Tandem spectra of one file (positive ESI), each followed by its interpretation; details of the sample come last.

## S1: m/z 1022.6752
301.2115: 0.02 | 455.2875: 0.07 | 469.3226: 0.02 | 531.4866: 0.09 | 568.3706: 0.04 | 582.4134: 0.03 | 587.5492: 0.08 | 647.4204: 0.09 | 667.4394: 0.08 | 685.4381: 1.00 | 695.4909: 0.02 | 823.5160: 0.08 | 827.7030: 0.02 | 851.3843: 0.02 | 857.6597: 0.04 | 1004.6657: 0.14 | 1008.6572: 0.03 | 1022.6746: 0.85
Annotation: Likely Surfactin B, CC(C)CCCCCCCCC1CC(=O)NC(CCC(=O)O)C(=O)NC(CC(C)C)C(=O)NC(CC(C)C)C(=O)NC(C(C)C)C(=O)NC(CC(=O)O)C(=O)NC(CC(C)C)C(=O)NC(CC(C)C)C(=O)O1 or a close isomer (C52H91N7O13, [M+H]+). Retention 9.9 min.
Peak formulas, by exact mass: 1022.6746: C52H92N7O13+ (precursor); 1004.6657: C52H90N7O12+

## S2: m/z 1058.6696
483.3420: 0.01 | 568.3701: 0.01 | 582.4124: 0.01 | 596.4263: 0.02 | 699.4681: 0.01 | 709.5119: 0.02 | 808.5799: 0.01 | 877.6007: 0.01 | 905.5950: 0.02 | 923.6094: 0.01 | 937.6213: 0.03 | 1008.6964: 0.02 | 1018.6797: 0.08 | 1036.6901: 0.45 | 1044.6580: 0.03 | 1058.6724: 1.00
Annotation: Best ion formula, uncertain: C53H93N7NaO13+. Retention 10.2 min.

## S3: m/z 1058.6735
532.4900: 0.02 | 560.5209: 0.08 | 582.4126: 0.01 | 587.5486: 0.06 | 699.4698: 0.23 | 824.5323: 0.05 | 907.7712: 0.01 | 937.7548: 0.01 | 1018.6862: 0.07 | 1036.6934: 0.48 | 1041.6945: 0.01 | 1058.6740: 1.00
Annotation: Best ion formula, uncertain: C53H93N7NaO13+. Retention 10.0 min.

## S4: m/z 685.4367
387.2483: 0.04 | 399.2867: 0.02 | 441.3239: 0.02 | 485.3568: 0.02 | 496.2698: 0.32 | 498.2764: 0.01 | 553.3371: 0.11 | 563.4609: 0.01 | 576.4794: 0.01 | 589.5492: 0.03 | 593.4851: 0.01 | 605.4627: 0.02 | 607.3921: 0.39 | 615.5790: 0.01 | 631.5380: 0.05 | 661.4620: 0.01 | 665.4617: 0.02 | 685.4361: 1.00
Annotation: Tentatively Tris(2,4-di-tert-butylphenyl)phosphate, CC(C)(C)c1ccc(OP(=O)(Oc2ccc(C(C)(C)C)cc2C(C)(C)C)Oc2ccc(C(C)(C)C)cc2C(C)(C)C)c(C(C)(C)C)c1 or a related isomer (C42H63O4P, [M+Na]+). A better scan would help confirm this. Retention 9.9 min.
Possible structures for C42H63O4P [M+Na]+ (probability): Tris(2,4-di-tert-butylphenyl)phosphate, CC(C)(C)c1ccc(OP(=O)(Oc2ccc(C(C)(C)C)cc2C(C)(C)C)Oc2ccc(C(C)(C)C)cc2C(C)(C)C)c(C(C)(C)C)c1: 23%; not listed: 77%
Peak formulas, by exact mass: 685.4361: C42H63NaO4P+ (precursor); 496.2698: C28H42NaO4P+•

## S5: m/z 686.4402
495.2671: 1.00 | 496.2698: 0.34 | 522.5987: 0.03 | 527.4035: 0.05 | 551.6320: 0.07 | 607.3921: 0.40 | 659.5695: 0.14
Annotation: Tentatively Tris(2,4-di-tert-butylphenyl)phosphate, CC(C)(C)c1ccc(OP(=O)(Oc2ccc(C(C)(C)C)cc2C(C)(C)C)Oc2ccc(C(C)(C)C)cc2C(C)(C)C)c(C(C)(C)C)c1 or a related isomer (C42H63O4P, [M+Na]+). The selected precursor is its M+1 isotope peak. Retention 10.0 min.

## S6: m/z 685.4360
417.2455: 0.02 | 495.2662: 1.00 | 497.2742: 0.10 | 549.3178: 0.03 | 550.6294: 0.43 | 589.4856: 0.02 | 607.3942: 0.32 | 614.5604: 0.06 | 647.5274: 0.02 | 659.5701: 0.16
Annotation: Tentatively Tris(2,4-di-tert-butylphenyl)phosphate, CC(C)(C)c1ccc(OP(=O)(Oc2ccc(C(C)(C)C)cc2C(C)(C)C)Oc2ccc(C(C)(C)C)cc2C(C)(C)C)c(C(C)(C)C)c1 or a related isomer (C42H63O4P, [M+Na]+). A better scan would help confirm this. Retention 10.1 min.
Possible structures for C42H63O4P [M+Na]+ (probability): Tris(2,4-di-tert-butylphenyl)phosphate, CC(C)(C)c1ccc(OP(=O)(Oc2ccc(C(C)(C)C)cc2C(C)(C)C)Oc2ccc(C(C)(C)C)cc2C(C)(C)C)c(C(C)(C)C)c1: 23%; not listed: 77%
Peak formulas, by exact mass: 607.3942: C38H56O4P+

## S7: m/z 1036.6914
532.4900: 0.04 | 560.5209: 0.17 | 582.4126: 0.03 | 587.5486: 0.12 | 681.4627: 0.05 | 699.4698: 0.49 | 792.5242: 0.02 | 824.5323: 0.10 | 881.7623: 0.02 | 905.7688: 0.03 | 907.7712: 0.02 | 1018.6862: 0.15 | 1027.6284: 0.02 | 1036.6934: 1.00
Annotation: Best ion formula, uncertain: C53H94N7O13+. Class: Peptidomimetics. Retention 10.0 min.
Possible structures for C53H93N7O13 [M+H]+ (probability): Surfactin C, CC(C)CCCCCCCCCC1CC(O)=NC(CCC(=O)O)C(O)=NC(CC(C)C)C(O)=NC(CC(C)C)C(O)=NC(C(C)C)C(O)=NC(CC(=O)O)C(O)=NC(CC(C)C)C(O)=NC(CC(C)C)C(=O)O1: 30%; CCC(C)CCCCCCCCC1CC(O)=NC(CCC(=O)O)C(O)=NC(CC(C)C)C(O)=NC(CC(C)C)C(O)=NC(C(C)C)C(O)=NC(CC(=O)O)C(O)=NC(CC(C)C)C(O)=NC(CC(C)C)C(=O)O1: 5%; not listed: 65%
Peak formulas, by exact mass: 1036.6934: C53H94N7O13+ (precursor); 824.5323: C37H74N7O13+; 681.4627: C32H65N4O11+

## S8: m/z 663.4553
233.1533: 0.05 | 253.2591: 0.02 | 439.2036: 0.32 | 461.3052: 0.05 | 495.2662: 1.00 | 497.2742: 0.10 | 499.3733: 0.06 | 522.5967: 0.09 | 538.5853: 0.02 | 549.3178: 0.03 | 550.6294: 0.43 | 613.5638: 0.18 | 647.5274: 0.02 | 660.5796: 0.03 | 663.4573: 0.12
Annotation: Likely formula C42H63O4P ([M+H]+, ion C42H64O4P+). A better scan would help confirm this. Retention 10.1 min.
Possible structures for C42H63O4P [M+H]+ (probability): Tris(2,4-di-tert-butylphenyl)phosphate, CC(C)(C)c1ccc(OP(=O)(Oc2ccc(C(C)(C)C)cc2C(C)(C)C)Oc2ccc(C(C)(C)C)cc2C(C)(C)C)c(C(C)(C)C)c1: 14%; not listed: 86%
Peak formulas, by exact mass: 663.4573: C42H64O4P+ (precursor); 495.2662: C30H40O4P+; 439.2036: C26H32O4P+

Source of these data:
Organism: Bacillus
Acquired on: Waters Vion IMS QTof
Run details: strain: Bacillus phylogenetic group B1; material: fermentation broth supernatant; extract: ethyl acetate; chromatography: Reversed phase; ACQUITY UPLC BEH C18 (50 x 2.1mm,1.7um)
Dataset: Metabolomics and Molecular Networking-Guided Screening of Bacillus-Derived Bioactive Compounds Against a Highly Lethal Vibrio Species
